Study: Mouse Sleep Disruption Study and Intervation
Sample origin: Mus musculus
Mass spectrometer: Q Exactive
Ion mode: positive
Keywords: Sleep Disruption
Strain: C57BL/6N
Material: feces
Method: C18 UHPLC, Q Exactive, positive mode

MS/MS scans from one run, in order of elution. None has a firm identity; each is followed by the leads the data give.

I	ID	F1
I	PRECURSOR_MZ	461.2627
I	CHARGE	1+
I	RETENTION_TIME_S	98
296.197,0.14 [C15H26N3O3+]
255.132,0.14 [C12H19N2O4+]
247.129,0.46 [C10H19N2O5+]
229.119,0.14 [C10H17N2O4+]
215.139,0.23 [C10H19N2O3+]
201.123,0.20 [C9H17N2O3+]
197.128,0.31 [C10H17N2O2+]
187.144,0.23 [C9H19N2O2+]
173.129,0.24 [C8H17N2O2+]
148.060,0.20 [C5H10NO4+]
110.071,0.15 [C5H8N3+]
86.097,0.90 [C5H12N+]
72.081,1.00 [C4H10N+]
70.065,0.23 [C4H8N+]
Annotation: C20H37N4O8+; most likely C20H36N4O8 as [M+H]+. No structure assigned. This scan alone may not settle the call.

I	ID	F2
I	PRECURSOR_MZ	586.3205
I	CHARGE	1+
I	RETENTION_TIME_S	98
382.209,0.11
301.150,0.10
268.165,0.09 [C13H22N3O3+]
267.097,0.11 [C12H15N2O5+]
216.098,0.14
215.139,0.14 [C10H19N2O3+]
187.108,1.00 [C8H15N2O3+]
185.129,0.29 [C9H17N2O2+]
157.134,0.38 [C8H17N2O+]
129.102,0.26 [C6H13N2O+]
86.097,0.35 [C5H12N+]
74.060,0.11 [C3H8NO+]
72.081,0.08 [C4H10N+]
70.065,0.71 [C4H8N+]
Annotation: C25H44N7O9+; most likely C25H43N7O9 as [M+H]+. No structure assigned.

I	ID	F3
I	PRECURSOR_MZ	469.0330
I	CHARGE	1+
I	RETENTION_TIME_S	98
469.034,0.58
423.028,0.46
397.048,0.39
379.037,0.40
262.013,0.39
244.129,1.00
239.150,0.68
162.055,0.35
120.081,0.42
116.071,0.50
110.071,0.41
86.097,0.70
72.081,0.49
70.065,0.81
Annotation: Neutral losses: CH2O2 to 423.028. By mass alone: 116.071 C5H10NO2+, 86.097 C5H12N+, 72.081 C4H10N+, 70.065 C4H8N+. Commonly read as 86.097 (leucine or isoleucine immonium), 70.065 (proline immonium), though other structures fit.

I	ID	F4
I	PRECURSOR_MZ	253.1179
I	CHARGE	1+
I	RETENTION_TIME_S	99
208.060,0.48 [C10H10NO4+ (C2H7N lost)]
206.118,0.31
190.050,0.37 [C10H8NO3+ (C2H9NO lost)]
163.058,0.11
162.055,1.00 [C9H8NO2+ (C3H9NO2 lost)]
146.097,0.17 [C10H12N+]
132.102,0.11 [C6H14NO2+]
120.081,0.22
116.070,0.10 [C5H10NO2+]
104.107,0.73
86.097,0.23 [C5H12N+]
84.081,0.14 [C5H10N+]
72.081,0.09 [C4H10N+]
70.065,0.19 [C4H8N+]
Annotation: C12H17N2O4+; most likely C12H13NO4 as [M+NH4]+. No structure assigned.

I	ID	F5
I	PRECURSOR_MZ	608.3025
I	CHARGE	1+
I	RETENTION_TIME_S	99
608.302,1.00 [precursor]
537.264,0.16
394.206,0.08
136.076,0.22 [C8H10NO+]
129.102,0.21 [C6H13N2O+]
120.081,0.09
116.071,0.09 [C5H10NO2+]
110.071,0.08 [C5H8N3+]
86.096,0.36 [C5H12N+]
84.081,0.16 [C5H10N+]
84.044,0.08 [C4H6NO+]
74.060,0.06 [C3H8NO+]
72.081,0.32 [C4H10N+]
70.065,0.46 [C4H8N+]
Annotation: C25H43N7NaO9+; most likely C25H43N7O9 as [M+Na]+. No structure assigned. This ion alone may not settle the call.

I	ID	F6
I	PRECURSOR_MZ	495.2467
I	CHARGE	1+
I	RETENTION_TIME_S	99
287.063,0.14 [C9H11N4O7+]
277.154,0.19 [C15H21N2O3+]
260.160,0.12 [C11H22N3O4+]
249.160,0.50 [C14H21N2O2+]
201.087,0.58 [C8H13N2O4+]
147.076,0.21 [C5H11N2O3+]
136.076,1.00 [C8H10NO+]
120.081,0.12
110.071,0.16 [C5H8N3+]
90.055,0.16 [C3H8NO2+]
86.097,0.79 [C5H12N+]
84.045,0.14 [C4H6NO+]
72.081,0.15 [C4H10N+]
70.065,0.35 [C4H8N+]
Annotation: C23H35N4O8+; most likely C23H34N4O8 as [M+H]+. No structure assigned. This scan alone may not settle the call.

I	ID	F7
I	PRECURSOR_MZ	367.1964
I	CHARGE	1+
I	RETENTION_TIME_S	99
367.196,1.00 [precursor]
268.126,0.30 [C10H19N3NaO4+ (C5H9NO lost)]
254.111,0.55 [C9H17N3NaO4+]
233.165,0.14 [C14H21N2O+]
219.150,0.18 [C13H19N2O+]
155.043,0.43 [C4H8N2NaO3+]
136.076,0.16 [C8H10NO+]
120.081,0.63
110.071,0.11 [C5H8N3+]
86.097,0.42 [C5H12N+]
84.081,0.12 [C5H10N+]
84.045,0.11 [C4H6NO+]
72.081,0.24 [C4H10N+]
70.065,0.27 [C4H8N+]
Annotation: C15H28N4NaO5+; most likely C15H28N4O5 as [M+Na]+. No structure assigned.

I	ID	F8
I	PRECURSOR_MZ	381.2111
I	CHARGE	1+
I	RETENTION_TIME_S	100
381.212,0.47 [precursor]
302.149,0.21
268.126,0.26 [C10H19N3NaO4+]
265.118,0.23 [C13H17N2O4+]
237.123,0.42
234.124,1.00
223.155,0.26
192.102,0.48 [C11H14NO2+]
171.149,0.21 [C9H19N2O+]
136.076,0.73 [C8H10NO+]
110.071,0.44 [C5H8N3+]
86.097,0.39 [C5H12N+]
72.081,0.56 [C4H10N+]
70.065,0.86 [C4H8N+]
Annotation: C16H30N4NaO5+; most likely C16H30N4O5 as [M+Na]+. No structure assigned. This ion alone may not settle the call.
